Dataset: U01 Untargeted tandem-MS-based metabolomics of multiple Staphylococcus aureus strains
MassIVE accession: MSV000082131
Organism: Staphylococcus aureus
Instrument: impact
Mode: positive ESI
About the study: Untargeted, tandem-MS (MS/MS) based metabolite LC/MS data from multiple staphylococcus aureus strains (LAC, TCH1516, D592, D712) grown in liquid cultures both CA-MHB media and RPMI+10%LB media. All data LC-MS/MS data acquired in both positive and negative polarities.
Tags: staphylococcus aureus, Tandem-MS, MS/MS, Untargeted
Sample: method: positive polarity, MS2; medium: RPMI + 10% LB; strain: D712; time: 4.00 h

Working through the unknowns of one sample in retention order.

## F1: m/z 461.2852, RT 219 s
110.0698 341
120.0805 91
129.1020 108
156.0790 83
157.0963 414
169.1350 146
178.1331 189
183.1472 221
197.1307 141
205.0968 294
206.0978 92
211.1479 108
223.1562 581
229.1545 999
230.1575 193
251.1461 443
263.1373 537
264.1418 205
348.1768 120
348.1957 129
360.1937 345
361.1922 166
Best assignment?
Small ions: 120.0805 C8H10N+.

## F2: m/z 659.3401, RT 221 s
120.0784 11
143.1164 16
169.0946 20
171.1117 30
217.1317 211 C13H17N2O+
218.1346 31
245.1121 999
246.1158 116
247.1147 14
268.1639 93 C13H22N3O3+
269.1671 14
273.1563 14
316.1650 26
387.2359 40
392.1797 61 C19H26N3O6+
393.1824 12
415.2306 33
489.2308 161
490.2321 47
560.2667 20
657.3195 43
659.3340 23 precursor
Identity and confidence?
Likely CC(NC(=O)C(N)C(C)C)C(=O)N1CCCC1C(=O)NC(Cc1ccccc1)C(=O)N1CCCC1C(=O)NC(CCC(=O)O)C(=O)O or a close isomer (C32H46N6O9, [M+H]+). Likely class: Carboxylic acids and derivatives.
Candidates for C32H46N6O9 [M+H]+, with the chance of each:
CC(NC(=O)C(N)C(C)C)C(=O)N1CCCC1C(=O)NC(Cc1ccccc1)C(=O)N1CCCC1C(=O)NC(CCC(=O)O)C(=O)O (80%)
something else (20%)

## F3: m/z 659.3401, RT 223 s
120.0798 15
143.1168 11
169.0947 33
171.1106 36
217.1324 224 C13H17N2O+
218.1370 36
245.1129 999
246.1165 112
247.1189 13
268.1643 89 C13H22N3O3+
269.1666 16
273.1591 17
316.1642 25
387.2380 37
392.1795 56 C19H26N3O6+
415.2332 39
416.2388 11
489.2325 193
490.2374 48
560.2697 19
657.3209 55
659.3401 28 precursor
Annotation?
Likely CC(NC(=O)C(N)C(C)C)C(=O)N1CCCC1C(=O)NC(Cc1ccccc1)C(=O)N1CCCC1C(=O)NC(CCC(=O)O)C(=O)O or a close isomer (C32H46N6O9, [M+H]+). Likely class: Carboxylic acids and derivatives.
Candidates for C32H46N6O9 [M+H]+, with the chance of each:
CC(NC(=O)C(N)C(C)C)C(=O)N1CCCC1C(=O)NC(Cc1ccccc1)C(=O)N1CCCC1C(=O)NC(CCC(=O)O)C(=O)O (80%)
something else (20%)

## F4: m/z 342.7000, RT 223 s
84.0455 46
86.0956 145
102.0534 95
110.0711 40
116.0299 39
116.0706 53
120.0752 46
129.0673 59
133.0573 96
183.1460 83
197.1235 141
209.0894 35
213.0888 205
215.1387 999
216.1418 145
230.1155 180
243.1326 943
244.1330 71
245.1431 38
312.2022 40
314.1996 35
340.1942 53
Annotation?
Small ions: 116.0706 C5H10NO2+, 102.0534 C4H8NO2+, 86.0956 C5H12N+.

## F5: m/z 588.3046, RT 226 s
116.0706 69 C5H10NO2+
120.0808 65 C8H10N+
122.0712 66 C6H8N3+
166.0842 201
169.1337 767 C9H17N2O+
170.1359 69
181.0971 145 C9H13N2O2+
183.1487 217 C10H19N2O+
197.1280 614 C10H17N2O2+
198.1298 103
209.0918 191 C10H13N2O3+
211.1442 171 C11H19N2O2+
235.1569 123
263.1405 999 C19H19O+
264.1429 170
326.1696 523 C15H24N3O5+
326.2072 110
327.1736 105
374.1720 102 C19H24N3O5+
392.1809 86
473.2878 88
588.3026 180 precursor
Which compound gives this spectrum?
Likely CC(C)C(NC(=O)C1CCCN1)C(=O)NC(CCC(=O)O)C(=O)N1CCCC1C(=O)NC(Cc1ccccc1)C(=O)O or a close isomer (C29H41N5O8, [M+H]+). Likely class: Polypeptides.
Candidates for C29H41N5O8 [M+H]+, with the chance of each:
CC(C)C(NC(=O)C1CCCN1)C(=O)NC(CCC(=O)O)C(=O)N1CCCC1C(=O)NC(Cc1ccccc1)C(=O)O (78%)
something else (22%)

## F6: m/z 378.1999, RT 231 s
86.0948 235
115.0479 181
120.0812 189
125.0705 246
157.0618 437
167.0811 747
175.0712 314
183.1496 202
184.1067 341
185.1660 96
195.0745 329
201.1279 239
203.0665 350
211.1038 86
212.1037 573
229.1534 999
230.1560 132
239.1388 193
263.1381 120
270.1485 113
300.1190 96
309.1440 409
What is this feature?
Likely magnesium adduct ion: MgC18H30N2O5+.

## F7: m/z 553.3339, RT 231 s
86.0958 14
98.0588 14
126.0550 28
141.1017 26
155.1172 40 C8H15N2O+
167.1178 19
183.1126 45 C9H15N2O2+
193.1302 11
195.1118 53 C10H15N2O2+
200.1381 242 C9H18N3O2+
201.1408 21
213.1199 17
228.1334 61 C10H18N3O3+
229.1537 839 C11H21N2O3+
230.1574 93
231.1579 12
266.1500 11
325.1850 26
326.2058 999 C16H28N3O4+
327.2099 163
328.2118 21
344.1808 12
What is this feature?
[M+H]+ of C26H44N6O7; a weak lead is CCC(C)C(NC(=O)C(N)CC(N)=O)C(=O)N1CCCC1C(=O)N1CCCC1C(=O)NC(CC(C)C)C(=O)O or something close to it.
Candidates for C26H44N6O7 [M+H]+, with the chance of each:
CCC(C)C(NC(=O)C(N)CC(N)=O)C(=O)N1CCCC1C(=O)N1CCCC1C(=O)NC(CC(C)C)C(=O)O (30%)
CCC(C)C(NC(=O)C1CCCN1C(=O)C1CCCN1C(=O)C(NC(=O)C(N)CC(N)=O)C(C)CC)C(=O)O (in silico) (10%)
something else (60%)

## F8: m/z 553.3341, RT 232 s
86.0963 13
126.0536 16
141.1015 18
155.1180 39
167.1178 12
183.1115 43 C9H15N2O2+
183.1461 11
195.1133 40 C10H15N2O2+
200.1384 274 C9H18N3O2+
201.1413 29
213.1207 12
228.1331 68 C10H18N3O3+
229.1540 779 C11H21N2O3+
230.1565 91
266.1493 13
325.1878 25
326.2058 999 C16H28N3O4+
327.2092 206
328.2123 23
Which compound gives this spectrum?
[M+H]+ of C26H44N6O7; a weak lead is CCC(C)C(NC(=O)C(N)CC(N)=O)C(=O)N1CCCC1C(=O)N1CCCC1C(=O)NC(CC(C)C)C(=O)O or something close to it. Likely class: Polypeptides.
Candidates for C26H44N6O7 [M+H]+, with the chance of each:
CCC(C)C(NC(=O)C(N)CC(N)=O)C(=O)N1CCCC1C(=O)N1CCCC1C(=O)NC(CC(C)C)C(=O)O (30%)
CCC(C)C(NC(=O)C1CCCN1C(=O)C1CCCN1C(=O)C(NC(=O)C(N)CC(N)=O)C(C)CC)C(=O)O (in silico) (10%)
something else (60%)

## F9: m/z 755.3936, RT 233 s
115.0861 60 C5H11N2O+
184.1072 101 C8H14N3O2+
212.1026 676 C9H14N3O3+
213.1061 80
226.1182 360 C10H16N3O3+
229.1548 999 C11H21N2O3+
230.1585 115
301.1502 93
316.1471 63
343.1996 94
355.1623 235
356.2144 69
413.2009 70
440.2488 639
441.2533 199
455.2125 103
472.2399 390
473.2434 96
507.2543 61
527.2413 93
636.2979 72
755.3924 105 precursor
What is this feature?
Likely formula C33H54N8O12 ([M+H]+, ion C33H55N8O12+).

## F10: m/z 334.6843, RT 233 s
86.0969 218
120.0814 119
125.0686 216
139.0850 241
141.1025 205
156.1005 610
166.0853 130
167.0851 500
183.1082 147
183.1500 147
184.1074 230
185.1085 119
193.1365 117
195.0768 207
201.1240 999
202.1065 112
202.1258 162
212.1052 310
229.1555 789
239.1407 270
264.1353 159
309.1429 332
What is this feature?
Small ions: 86.0969 C5H12N+. Often a marker: 86.0969 (leucine or isoleucine immonium); isomers are possible.

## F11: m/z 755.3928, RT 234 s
115.0850 93 C5H11N2O+
184.1052 106
212.1023 618 C9H14N3O3+
213.1055 83
226.1178 522 C10H16N3O3+
227.1219 88
229.1542 999 C11H21N2O3+
230.1543 83 C15H20NO+
243.1314 81
301.1465 79
316.1534 91
355.1611 359
379.1955 82
396.2188 123
440.2513 724
441.2552 144
455.2183 156
472.2416 661
473.2465 172
507.2570 102
636.2997 141
755.3958 142 precursor
Identity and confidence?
Likely formula C33H54N8O12 ([M+H]+, ion C33H55N8O12+).

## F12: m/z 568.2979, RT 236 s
167.0808 35
169.1327 999 C9H17N2O+
170.1349 134
195.0761 63 C9H11N2O3+
197.1282 432 C10H17N2O2+
198.1302 68
213.0858 78 C9H13N2O4+
226.1190 75
227.1059 32
230.1132 64 C9H16N3O4+
231.1704 94 C11H23N2O3+
241.0802 92 C10H13N2O5+
255.0977 42 C11H15N2O5+
292.1302 75
310.1379 60 C14H20N3O5+
328.2219 380 C16H30N3O4+
329.2264 49
338.1335 442 C15H20N3O6+
339.1380 70
409.2081 129
410.2087 45
437.2020 107
What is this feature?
Likely formula C26H41N5O9 ([M+H]+, ion C26H42N5O9+). Likely class: Polypeptides.

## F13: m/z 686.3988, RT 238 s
155.0810 15 C7H11N2O2+
157.1072 24 C6H13N4O+
169.1070 32 C7H13N4O+
197.1014 47
214.1300 16
215.1385 18 C10H19N2O3+
217.1321 21 C13H17N2O+
229.1532 108 C11H21N2O3+
230.1136 25
243.1330 27
245.1294 15
371.2231 19
413.2282 44
414.2358 14
430.2589 13
441.2224 17
556.2878 28
573.3140 78
574.3198 22
669.3723 108 C33H49N8O7+ loss of NH3
670.3788 32
686.3977 999 precursor
What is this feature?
[M+H]+ of C33H51N9O7; a weak lead is CCC(C)C(NC(=O)C1CCCN1C(=O)C(Cc1ccccc1)NC(=O)C1CCCN1C(=O)CNC(=O)C(N)CCCNC(=N)N)C(=O)O or something close to it.
Candidates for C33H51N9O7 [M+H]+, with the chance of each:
CCC(C)C(NC(=O)C1CCCN1C(=O)C(Cc1ccccc1)NC(=O)C1CCCN1C(=O)CNC(=O)C(N)CCCNC(=N)N)C(=O)O (63%)
CC(C)CC(NC(=O)C1CCCN1C(=O)C(Cc1ccccc1)NC(=O)C1CCCN1C(=O)CNC(=O)C(N)CCCNC(=N)N)C(=O)O (in silico) (3%)
something else (34%)

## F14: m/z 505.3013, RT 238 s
86.0976 14
136.0755 246 C8H10NO+
137.0761 13
183.1480 53 C10H19N2O+
229.1529 999 C11H21N2O3+
230.1565 135
249.1581 143 C14H21N2O2+
250.1624 20
277.1499 19
Annotation?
[M+H]+ of C26H40N4O6; a weak lead is CCC(C)C(NC(=O)C1CCCN1C(=O)C(NC(=O)C(N)Cc1ccc(O)cc1)C(C)CC)C(=O)O or something close to it. Likely class: Polypeptides.
Candidates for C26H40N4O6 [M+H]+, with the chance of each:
CCC(C)C(NC(=O)C1CCCN1C(=O)C(NC(=O)C(N)Cc1ccc(O)cc1)C(C)CC)C(=O)O (38%)
CCC(C)C(NC(=O)C1CCCN1C(=O)C(CC(C)C)NC(=O)C(N)Cc1ccc(O)cc1)C(=O)O (in silico) (3%)
CCC(C)C(NC(=O)C(N)Cc1ccc(O)cc1)C(=O)N1CCCC1C(=O)NC(CC(C)C)C(=O)O (in silico) (3%)
something else (56%)

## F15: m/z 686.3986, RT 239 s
112.0850 19 C5H10N3+
155.0807 21 C7H11N2O2+
157.1075 45 C6H13N4O+
169.1093 22
197.1035 57
215.1376 20 C10H19N2O3+
217.1299 17
229.1541 113 C11H21N2O3+
230.1108 19
243.1343 31
371.2261 24
413.2287 48
430.2561 20
441.2252 24
458.2536 19 C26H36NO6+
556.2956 30
573.3135 67
574.3164 24
669.3719 93 C33H49N8O7+ loss of NH3
670.3754 36
671.3790 23
686.3972 999 precursor
Best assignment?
[M+H]+ of C33H51N9O7; a weak lead is CCC(C)C(NC(=O)C1CCCN1C(=O)C(Cc1ccccc1)NC(=O)C1CCCN1C(=O)CNC(=O)C(N)CCCNC(=N)N)C(=O)O or something close to it. Likely class: Polypeptides.
Candidates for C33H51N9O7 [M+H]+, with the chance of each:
CCC(C)C(NC(=O)C1CCCN1C(=O)C(Cc1ccccc1)NC(=O)C1CCCN1C(=O)CNC(=O)C(N)CCCNC(=N)N)C(=O)O (62%)
CC(C)CC(NC(=O)C1CCCN1C(=O)C(Cc1ccccc1)NC(=O)C1CCCN1C(=O)CNC(=O)C(N)CCCNC(=N)N)C(=O)O (in silico) (3%)
something else (35%)

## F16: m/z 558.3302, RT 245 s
98.0601 16
126.0543 34
166.0856 14
167.1152 25
169.1322 11
171.1475 52 C9H19N2O+
195.1117 49 C10H15N2O2+
199.1427 39
213.1211 13
217.1312 12
229.1508 11
263.1374 918 C14H19N2O3+
264.1401 134
327.2052 10
360.1894 999 C19H26N3O4+
361.1927 217
362.1941 22
Which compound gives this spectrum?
Likely CC(C)C(N)C(=O)NC(C(=O)N1CCCC1C(=O)N1CCCC1C(=O)NC(Cc1ccccc1)C(=O)O)C(C)C or a close isomer (C29H43N5O6, [M+H]+). Likely class: Polypeptides.
Candidates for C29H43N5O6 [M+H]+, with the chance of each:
CC(C)C(N)C(=O)NC(C(=O)N1CCCC1C(=O)N1CCCC1C(=O)NC(Cc1ccccc1)C(=O)O)C(C)C (78%)
something else (22%)

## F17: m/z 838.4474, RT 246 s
155.0809 67 C7H11N2O2+
183.1477 116 C10H19N2O+
213.1211 45
230.1118 318
245.1266 121
252.1336 141 C12H18N3O3+
337.2223 556
338.2248 98
365.2172 637
366.2201 139
399.2010 47
440.2488 61
577.3000 74
581.3463 80
594.3234 999
595.3275 283
596.3241 61
609.3370 246
610.3411 113
741.3885 87 C36H53N8O9+ loss of C5H7NO
821.4206 50 C41H57N8O10+ loss of NH3
838.4438 878 precursor
Best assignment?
[M+H]+ of C41H59N9O10; a weak lead is CCC(C)C(NC(=O)C1CCCN1C(=O)CNC(=O)C1CCCN1C(=O)C(Cc1ccccc1)NC(=O)C1CCCN1)C(=O)N1CCCC1C(=O)NC(CC(N)=O)C(=O)O or something close to it. Likely class: Peptidomimetics.
Candidates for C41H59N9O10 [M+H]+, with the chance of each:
CCC(C)C(NC(=O)C1CCCN1C(=O)CNC(=O)C1CCCN1C(=O)C(Cc1ccccc1)NC(=O)C1CCCN1)C(=O)N1CCCC1C(=O)NC(CC(N)=O)C(=O)O (52%)
CC(C)CC(NC(=O)C1CCCN1C(=O)CNC(=O)C1CCCN1C(=O)C(Cc1ccccc1)NC(=O)C1CCCN1)C(=O)N1CCCC1C(=O)NC(CC(N)=O)C(=O)O (in silico) (5%)
something else (43%)

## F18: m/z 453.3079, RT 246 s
98.0959 163 C6H12N+
129.1011 71 C6H13N2O+
154.1572 811 C10H20N+
155.1166 121 C8H15N2O+
155.1583 121
169.1319 67 C9H17N2O+
195.1456 715 C6H19N4O3+
196.1542 95
211.1796 999 C12H23N2O+
212.1810 111
215.1369 796 C10H19N2O3+
216.1326 107 C9H18N3O3+
223.1464 185 C17H19+
224.1424 92 C16H18N+
226.1207 67 C15H16NO+
226.1550 69 C11H20N3O2+
239.1735 564 C13H23N2O2+
240.1802 81
247.1489 66 C19H19+
272.1555 135
340.2218 586 C17H30N3O4+
341.2298 169
Identity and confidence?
Likely formula C23H40N4O5 ([M+H]+, ion C23H41N4O5+).

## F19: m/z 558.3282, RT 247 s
98.0610 13
126.0539 49 C6H8NO2+
166.0865 22
167.1171 19
171.1480 67 C9H19N2O+
172.1524 10
195.1112 49 C10H15N2O2+
199.1442 39
200.1450 10
263.1388 999 C14H19N2O3+
264.1417 140
265.1466 15
360.1920 910 C19H26N3O4+
361.1947 226
362.1974 23
Best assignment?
Likely CC(C)C(N)C(=O)NC(C(=O)N1CCCC1C(=O)N1CCCC1C(=O)NC(Cc1ccccc1)C(=O)O)C(C)C or a close isomer (C29H43N5O6, [M+H]+). Likely class: Polypeptides.
Candidates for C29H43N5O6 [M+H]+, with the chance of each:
CC(C)C(N)C(=O)NC(C(=O)N1CCCC1C(=O)N1CCCC1C(=O)NC(Cc1ccccc1)C(=O)O)C(C)C (78%)
something else (22%)

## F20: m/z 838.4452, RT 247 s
155.0822 77
183.1490 115 C10H19N2O+
217.1335 61 C13H17N2O+
230.1133 427
245.1294 127
252.1320 110
337.2240 547
338.2259 91
365.2174 644
366.2176 122
399.2004 52
440.2495 51
497.2708 50
577.3005 78
581.3422 63
594.3220 963
595.3247 275
596.3218 60
609.3383 263
610.3412 91
741.3975 65
838.4460 999 precursor
What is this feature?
[M+H]+ of C41H59N9O10; a weak lead is CCC(C)C(NC(=O)C1CCCN1C(=O)CNC(=O)C1CCCN1C(=O)C(Cc1ccccc1)NC(=O)C1CCCN1)C(=O)N1CCCC1C(=O)NC(CC(N)=O)C(=O)O or something close to it. Likely class: Peptidomimetics.
Candidates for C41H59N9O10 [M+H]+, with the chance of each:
CCC(C)C(NC(=O)C1CCCN1C(=O)CNC(=O)C1CCCN1C(=O)C(Cc1ccccc1)NC(=O)C1CCCN1)C(=O)N1CCCC1C(=O)NC(CC(N)=O)C(=O)O (52%)
CC(C)CC(NC(=O)C1CCCN1C(=O)CNC(=O)C1CCCN1C(=O)C(Cc1ccccc1)NC(=O)C1CCCN1)C(=O)N1CCCC1C(=O)NC(CC(N)=O)C(=O)O (in silico) (5%)
something else (43%)

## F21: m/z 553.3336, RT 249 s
86.0975 17
126.0546 40 C6H8NO2+
141.1006 34
155.1152 42
167.1156 32
183.1126 41 C9H15N2O2+
195.1104 48
200.1392 285 C9H18N3O2+
201.1407 48
213.1173 16
228.1322 81 C10H18N3O3+
229.1543 881 C11H21N2O3+
230.1593 94
266.1476 20
307.1788 17
308.1925 15
325.1874 34
326.2079 999
327.2111 194
328.2190 22
437.7369 23
438.2409 15
What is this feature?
[M+H]+ of C26H44N6O7; a weak lead is CCC(C)C(NC(=O)C(N)CC(N)=O)C(=O)N1CCCC1C(=O)N1CCCC1C(=O)NC(CC(C)C)C(=O)O or something close to it. Likely class: Polypeptides.
Candidates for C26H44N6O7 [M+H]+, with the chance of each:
CCC(C)C(NC(=O)C(N)CC(N)=O)C(=O)N1CCCC1C(=O)N1CCCC1C(=O)NC(CC(C)C)C(=O)O (30%)
CCC(C)C(NC(=O)C1CCCN1C(=O)C1CCCN1C(=O)C(NC(=O)C(N)CC(N)=O)C(C)CC)C(=O)O (in silico) (10%)
something else (60%)

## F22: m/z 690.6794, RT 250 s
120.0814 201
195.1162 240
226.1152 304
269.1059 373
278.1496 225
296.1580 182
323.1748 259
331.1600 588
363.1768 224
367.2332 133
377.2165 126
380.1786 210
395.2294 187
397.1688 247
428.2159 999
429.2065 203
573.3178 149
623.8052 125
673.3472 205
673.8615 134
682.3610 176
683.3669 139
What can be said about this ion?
Small ions: 120.0814 C8H10N+. Often a marker: 120.0814 (phenylalanine immonium); isomers are possible.
